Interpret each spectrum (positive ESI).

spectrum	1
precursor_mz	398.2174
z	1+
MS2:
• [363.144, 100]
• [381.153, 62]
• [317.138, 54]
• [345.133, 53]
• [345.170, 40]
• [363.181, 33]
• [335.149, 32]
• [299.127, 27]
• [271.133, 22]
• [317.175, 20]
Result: Likely formula C20H28O7 ([M+NH4]+, ion C20H32NO7+). Confidence 0.93. Retention 266 s.
Fragment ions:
  m/z 271.133 C17H19O3+
  m/z 299.127 C18H19O4+ (loss of C2H13NO3)
  m/z 317.138 C18H21O5+ (loss of C2H11NO2)
  m/z 317.175 C19H25O4+ (loss of CH7NO3)
  m/z 335.149 C18H23O6+ (loss of C2H9NO)
  m/z 345.170 C20H25O5+ (loss of 2 H2O + NH3)
  m/z 363.181 C20H27O6+ (loss of H2O + NH3)

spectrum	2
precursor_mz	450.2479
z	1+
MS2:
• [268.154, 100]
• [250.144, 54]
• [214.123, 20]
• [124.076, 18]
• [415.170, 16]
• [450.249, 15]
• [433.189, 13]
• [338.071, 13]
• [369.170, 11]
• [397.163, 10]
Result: Candidate ion formulas, none certain: C24H36NO7+, score 0.14. Fragments with one fitting formula: 124.076 C7H10NO+. Retention 348 s.

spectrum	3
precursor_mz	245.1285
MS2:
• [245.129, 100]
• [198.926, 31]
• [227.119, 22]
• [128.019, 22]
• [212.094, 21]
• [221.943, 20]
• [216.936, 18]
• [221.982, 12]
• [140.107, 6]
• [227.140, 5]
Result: Best ion formula, uncertain: C14H17N2O2+. Retention 40 s.

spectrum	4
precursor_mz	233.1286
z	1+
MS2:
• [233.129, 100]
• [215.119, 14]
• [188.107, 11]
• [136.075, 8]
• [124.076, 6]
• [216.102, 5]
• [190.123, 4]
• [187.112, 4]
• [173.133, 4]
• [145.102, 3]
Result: Composition C13H17N2O2+; not identified further. Confidence 1.00. Retention 222 s.
Fragment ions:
  m/z 124.076 C7H10NO+
  m/z 136.075 C8H10NO+ (loss of C5H7NO)
  m/z 145.102 C11H13+ (loss of C2H4N2O2)
  m/z 188.107 C12H14NO+ (loss of CH3NO)
  m/z 190.123 C12H16NO+ (loss of HNCO)
  m/z 216.102 C13H14NO2+ (loss of NH3)
  m/z 233.129 C13H17N2O2+ precursor

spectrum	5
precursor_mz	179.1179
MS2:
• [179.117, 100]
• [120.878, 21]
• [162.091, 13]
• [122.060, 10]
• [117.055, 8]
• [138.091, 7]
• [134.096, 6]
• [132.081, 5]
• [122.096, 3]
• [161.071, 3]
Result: Best ion formula, uncertain: C10H15N2O+. Confidence 0.88. Retention 40 s.
Fragment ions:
  m/z 122.060 C7H8NO+ (loss of C3H7N)
  m/z 122.096 C8H12N+ (loss of C2H3NO)
  m/z 132.081 C9H10N+ (loss of CH5NO)
  m/z 134.096 C9H12N+ (loss of CH3NO)
  m/z 138.091 C8H12NO+ (loss of C2H3N)
  m/z 162.091 C10H12NO+ (loss of NH3)
  m/z 179.117 C10H15N2O+ precursor

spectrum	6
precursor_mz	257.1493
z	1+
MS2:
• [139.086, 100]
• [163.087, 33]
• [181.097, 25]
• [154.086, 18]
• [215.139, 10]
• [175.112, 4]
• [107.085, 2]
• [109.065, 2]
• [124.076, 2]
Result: Candidate ion formulas, none certain: C12H21N2O4+, score 0.59. The first would be C12H20N2O4 as [M+H]+. Under C12H21N2O4+: main product ions: 215.139 C10H19N2O3+, 181.097 C9H13N2O2+, 163.087 C9H11N2O+, 154.086 C8H12NO2+, 139.086 C7H11N2O+. Retention 232 s.

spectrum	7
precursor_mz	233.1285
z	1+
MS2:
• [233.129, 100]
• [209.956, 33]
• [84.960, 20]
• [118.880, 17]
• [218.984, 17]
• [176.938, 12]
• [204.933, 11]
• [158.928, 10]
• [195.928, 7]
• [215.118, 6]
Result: Best ion formula, uncertain: C13H17N2O2+. Retention 41 s.

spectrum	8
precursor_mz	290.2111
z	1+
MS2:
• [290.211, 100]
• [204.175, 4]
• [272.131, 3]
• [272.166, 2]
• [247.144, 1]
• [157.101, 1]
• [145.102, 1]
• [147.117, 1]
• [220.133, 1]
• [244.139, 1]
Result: Likely formula C18H27NO2 ([M+H]+, ion C18H28NO2+). Retention 280 s.

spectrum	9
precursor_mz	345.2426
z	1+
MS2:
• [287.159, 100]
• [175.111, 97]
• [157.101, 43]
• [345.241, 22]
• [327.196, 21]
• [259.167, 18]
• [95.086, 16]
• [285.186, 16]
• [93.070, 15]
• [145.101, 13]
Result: Best ion formula, uncertain: C22H33O3+. Confidence 0.77. Retention 586 s.
Chance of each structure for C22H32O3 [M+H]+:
  Ambiguanol, CC(=O)C12OC1(C)CC1C3CC=C4CC(O)CCC4(C)C3CCC12C, p=0.04
  C=C1CC2(CC)C(O)CCC2C2CC=C3CC4(CCC3C12)OCCO4, p=0.04
  CC(C=O)C1CCC2C3CCC4=CC(=O)C(O)CC4(C)C3CCC12C, p=0.04
  not listed, p=0.88
Fragment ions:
  m/z 93.070 C7H9+
  m/z 95.086 C7H11+
  m/z 145.101 C11H13+
  m/z 157.101 C12H13+
  m/z 175.111 C12H15O+
  m/z 285.186 C19H25O2+ (loss of C3H8O)
  m/z 345.241 C22H33O3+ precursor

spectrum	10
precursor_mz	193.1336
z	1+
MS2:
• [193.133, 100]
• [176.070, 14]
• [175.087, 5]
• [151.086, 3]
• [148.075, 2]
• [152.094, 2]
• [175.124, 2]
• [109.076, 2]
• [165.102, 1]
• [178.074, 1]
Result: Likely formula C11H16N2O ([M+H]+, ion C11H17N2O+). Retention 149 s.

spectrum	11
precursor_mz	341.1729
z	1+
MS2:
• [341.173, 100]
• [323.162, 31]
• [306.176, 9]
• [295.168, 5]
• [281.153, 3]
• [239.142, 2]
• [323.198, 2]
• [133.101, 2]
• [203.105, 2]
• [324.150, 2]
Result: Best ion formula, uncertain: C19H26NaO4+. Confidence 0.80. Retention 439 s.
Fragment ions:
  m/z 133.101 C10H13+
  m/z 239.142 C17H19O+
  m/z 281.153 C19H21O2+ (loss of H5NaO2)
  m/z 323.162 C19H24NaO3+ (loss of H2O)
  m/z 341.173 C19H26NaO4+ precursor

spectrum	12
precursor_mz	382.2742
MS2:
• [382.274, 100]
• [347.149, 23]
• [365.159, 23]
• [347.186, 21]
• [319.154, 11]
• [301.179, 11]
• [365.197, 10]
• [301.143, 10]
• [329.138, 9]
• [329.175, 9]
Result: No annotation. Retention 382 s.

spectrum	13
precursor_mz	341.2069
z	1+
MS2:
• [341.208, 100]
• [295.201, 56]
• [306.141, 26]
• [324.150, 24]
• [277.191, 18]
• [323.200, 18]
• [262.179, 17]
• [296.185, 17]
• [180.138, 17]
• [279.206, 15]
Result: Likely formula C17H28N2O5 ([M+H]+, ion C17H29N2O5+). Confidence 0.79. Retention 320 s.
Fragment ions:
  m/z 180.138 C11H18NO+
  m/z 262.179 C16H24NO2+ (loss of CH5NO3)
  m/z 277.191 C16H25N2O2+ (loss of CH2O2 + H2O)
  m/z 279.206 C16H27N2O2+ (loss of CH2O3)
  m/z 295.201 C16H27N2O3+ (loss of CH2O2)
  m/z 296.185 C16H26NO4+ (loss of CH3NO)
  m/z 341.208 C17H29N2O5+ precursor

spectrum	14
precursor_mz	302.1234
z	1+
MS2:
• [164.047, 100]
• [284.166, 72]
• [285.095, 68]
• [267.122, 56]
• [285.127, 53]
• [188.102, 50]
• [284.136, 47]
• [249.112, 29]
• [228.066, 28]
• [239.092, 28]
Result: Best ion formula, uncertain: C13H20NO7+. This ion alone may not settle the call. Retention 197 s.

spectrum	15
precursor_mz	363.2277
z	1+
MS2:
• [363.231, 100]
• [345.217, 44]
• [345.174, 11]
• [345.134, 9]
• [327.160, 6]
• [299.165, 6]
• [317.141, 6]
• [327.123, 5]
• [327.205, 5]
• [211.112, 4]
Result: Candidate ion formulas, none certain: C20H31N2O4+, score 0.83. The first would be C20H30N2O4 as [M+H]+. Under C20H31N2O4+: fragment formulas: 345.217 C20H29N2O3+, 299.165 C19H23O3+. Mass differences fit H2O to 345.217. Retention 270 s.

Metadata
Source given for the study: environmental samples
Instrument: Q Exactive
Preparation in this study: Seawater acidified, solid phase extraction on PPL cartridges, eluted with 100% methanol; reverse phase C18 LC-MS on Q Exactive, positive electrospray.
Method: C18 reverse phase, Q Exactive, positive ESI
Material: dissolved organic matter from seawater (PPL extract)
Extract: solid phase extraction (PPL), methanol
Title: Lab ETNP 2017 and 2018
Tags: DOM, marine metabolomes
Repository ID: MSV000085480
